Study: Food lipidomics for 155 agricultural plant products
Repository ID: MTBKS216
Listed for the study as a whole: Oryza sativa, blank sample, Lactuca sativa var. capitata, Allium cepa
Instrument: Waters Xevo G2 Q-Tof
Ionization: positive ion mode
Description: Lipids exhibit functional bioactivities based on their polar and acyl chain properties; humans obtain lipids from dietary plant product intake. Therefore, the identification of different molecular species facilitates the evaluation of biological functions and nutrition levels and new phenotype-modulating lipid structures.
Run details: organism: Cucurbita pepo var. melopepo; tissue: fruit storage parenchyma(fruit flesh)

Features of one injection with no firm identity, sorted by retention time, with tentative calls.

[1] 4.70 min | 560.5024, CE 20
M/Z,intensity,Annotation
323.273,0.06,
322.280,0.10,
322.268,0.06,
305.266,0.13,
305.202,0.08,
304.296,0.05,
304.263,1.00,C20H34NO+
282.280,0.14,C18H36NO+
243.200,0.03,
222.190,0.02,
196.172,0.02,
177.163,0.02,
175.155,0.08,
168.137,0.03,
149.127,0.13,
119.088,0.03,
109.110,0.06,
-> Likely the lipid Cer 36:4;O2 (C36H65NO3, [M+H]+).

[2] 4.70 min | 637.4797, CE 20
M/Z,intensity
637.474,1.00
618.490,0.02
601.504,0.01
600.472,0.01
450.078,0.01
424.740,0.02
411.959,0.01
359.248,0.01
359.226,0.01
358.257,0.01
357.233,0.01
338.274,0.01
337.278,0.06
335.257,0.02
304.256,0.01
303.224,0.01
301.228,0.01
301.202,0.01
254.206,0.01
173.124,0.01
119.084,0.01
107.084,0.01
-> Ion formula C39H66NaO5+; adduct and structure open. Another ion of the same compound would help confirm this.

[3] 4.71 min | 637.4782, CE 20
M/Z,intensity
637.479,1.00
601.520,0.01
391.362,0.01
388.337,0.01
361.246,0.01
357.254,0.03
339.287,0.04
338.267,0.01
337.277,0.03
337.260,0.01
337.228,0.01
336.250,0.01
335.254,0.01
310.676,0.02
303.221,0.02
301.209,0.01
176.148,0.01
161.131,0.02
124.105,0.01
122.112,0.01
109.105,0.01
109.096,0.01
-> Ion formula C39H66NaO5+; adduct and structure open. Another ion of the same compound would help confirm this.

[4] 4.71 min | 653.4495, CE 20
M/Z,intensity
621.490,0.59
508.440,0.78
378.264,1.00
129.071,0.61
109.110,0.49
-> Ion formula C39H66KO5+; adduct and structure open. Another ion of the same compound would help confirm this.

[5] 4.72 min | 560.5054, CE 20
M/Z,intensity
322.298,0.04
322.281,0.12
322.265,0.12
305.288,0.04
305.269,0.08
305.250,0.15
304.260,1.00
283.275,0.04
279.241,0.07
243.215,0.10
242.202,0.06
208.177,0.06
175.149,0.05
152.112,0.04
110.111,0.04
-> Tentative composition C36H66NO3+. A better scan would help confirm this. Much of the strong signal is not assigned to this ion.

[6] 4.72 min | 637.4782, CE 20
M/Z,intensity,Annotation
637.481,1.00,C39H66NaO5+ precursor
635.128,0.01,
362.180,0.02,
360.261,0.01,
359.247,0.01,
339.276,0.01,
338.287,0.02,
337.292,0.03,C25H37+
337.262,0.02,
336.259,0.01,
335.266,0.02,
301.259,0.01,
301.212,0.10,C18H30NaO2+
222.098,0.02,
221.139,0.04,
188.136,0.01,
163.152,0.01,
161.138,0.01,
159.126,0.01,
135.114,0.01,
120.090,0.02,
119.085,0.01,
-> Tentative composition C39H66NaO5+.

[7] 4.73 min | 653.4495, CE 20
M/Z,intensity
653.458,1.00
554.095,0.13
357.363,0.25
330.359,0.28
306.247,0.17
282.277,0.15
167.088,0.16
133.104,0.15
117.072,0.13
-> Ion formula C39H66KO5+; adduct and structure open. Another ion of the same compound would help confirm this.

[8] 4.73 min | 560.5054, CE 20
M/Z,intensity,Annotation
460.510,0.04,
323.277,0.04,
322.273,0.18,C20H36NO2+
306.269,0.05,
305.280,0.04,
305.266,0.05,
304.262,1.00,C20H34NO+
304.233,0.05,
262.264,0.04,
262.230,0.07,
261.218,0.05,
253.205,0.07,
238.211,0.05,
186.149,0.05,C10H20NO2+
172.137,0.26,
149.136,0.06,
138.126,0.11,
111.079,0.20,C7H11O+
-> Tentatively the lipid Cer 36:4;O2 (C36H65NO3, [M+H]+). A better scan would help confirm this.
